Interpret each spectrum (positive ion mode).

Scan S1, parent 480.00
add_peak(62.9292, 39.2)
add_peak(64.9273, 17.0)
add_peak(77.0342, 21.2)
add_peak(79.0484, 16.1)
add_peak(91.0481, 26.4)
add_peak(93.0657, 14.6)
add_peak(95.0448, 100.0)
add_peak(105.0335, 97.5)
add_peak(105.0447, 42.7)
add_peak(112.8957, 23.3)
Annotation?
Likely inorganic or metal-containing ion. This scan alone may not settle the call. Observed at 9.8 min.

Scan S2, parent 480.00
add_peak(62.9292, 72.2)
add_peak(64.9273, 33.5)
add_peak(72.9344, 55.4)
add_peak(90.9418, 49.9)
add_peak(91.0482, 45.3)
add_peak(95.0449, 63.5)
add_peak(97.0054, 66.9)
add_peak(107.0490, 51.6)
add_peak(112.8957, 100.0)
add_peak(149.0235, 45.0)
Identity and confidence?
Low-mass fragments fit 107.0490 C7H7O+. No formula scored well. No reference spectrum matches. Observed at 15.2 min.

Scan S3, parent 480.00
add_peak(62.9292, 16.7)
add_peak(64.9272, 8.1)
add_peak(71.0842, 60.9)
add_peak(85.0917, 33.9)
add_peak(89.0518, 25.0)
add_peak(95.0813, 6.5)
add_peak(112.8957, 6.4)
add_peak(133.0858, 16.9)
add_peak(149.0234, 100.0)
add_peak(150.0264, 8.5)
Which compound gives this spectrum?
Low-mass fragments fit 133.0858 C6H13O3+. No formula scored well. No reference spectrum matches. Observed at 14.1 min.

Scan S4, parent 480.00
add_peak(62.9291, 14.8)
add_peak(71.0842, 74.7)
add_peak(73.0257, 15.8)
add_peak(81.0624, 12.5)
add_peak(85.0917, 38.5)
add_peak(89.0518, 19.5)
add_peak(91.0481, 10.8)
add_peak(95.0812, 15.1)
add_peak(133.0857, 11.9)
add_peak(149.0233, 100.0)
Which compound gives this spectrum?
Low-mass fragments fit 133.0857 C6H13O3+. No formula scored well. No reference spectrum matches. Observed at 13.4 min.

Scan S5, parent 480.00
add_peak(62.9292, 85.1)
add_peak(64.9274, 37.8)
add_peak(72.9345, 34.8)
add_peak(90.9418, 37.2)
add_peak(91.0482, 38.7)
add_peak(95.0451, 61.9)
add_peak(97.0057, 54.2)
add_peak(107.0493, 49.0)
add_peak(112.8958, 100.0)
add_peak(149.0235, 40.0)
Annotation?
Low-mass fragments fit 107.0493 C7H7O+. No formula scored well. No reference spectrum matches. Observed at 16.9 min.

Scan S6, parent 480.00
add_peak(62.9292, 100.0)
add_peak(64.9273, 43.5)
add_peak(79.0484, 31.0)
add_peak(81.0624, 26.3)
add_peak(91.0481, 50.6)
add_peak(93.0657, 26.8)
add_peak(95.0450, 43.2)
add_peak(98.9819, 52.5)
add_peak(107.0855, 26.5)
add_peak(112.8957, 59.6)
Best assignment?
Low-mass fragments fit 107.0855 C8H11+. No formula scored well. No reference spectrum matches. Observed at 11.6 min.

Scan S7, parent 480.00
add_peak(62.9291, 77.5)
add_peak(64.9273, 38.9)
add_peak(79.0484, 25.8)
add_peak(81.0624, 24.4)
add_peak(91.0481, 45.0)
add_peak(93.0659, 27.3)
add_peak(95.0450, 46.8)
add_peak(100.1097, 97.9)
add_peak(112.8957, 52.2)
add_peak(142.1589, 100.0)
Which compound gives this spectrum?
Low-mass fragments fit 142.1589 C9H20N+. No formula scored well. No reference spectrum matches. Observed at 10.7 min.

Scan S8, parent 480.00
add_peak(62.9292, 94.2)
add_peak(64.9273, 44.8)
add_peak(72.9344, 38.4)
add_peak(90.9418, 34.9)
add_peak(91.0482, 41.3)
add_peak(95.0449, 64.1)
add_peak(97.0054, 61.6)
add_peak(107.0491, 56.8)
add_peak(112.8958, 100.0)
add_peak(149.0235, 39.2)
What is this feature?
Likely metal adduct ion. This scan alone may not settle the call. Observed at 17.8 min.

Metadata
Organism listed for the study: Water
Run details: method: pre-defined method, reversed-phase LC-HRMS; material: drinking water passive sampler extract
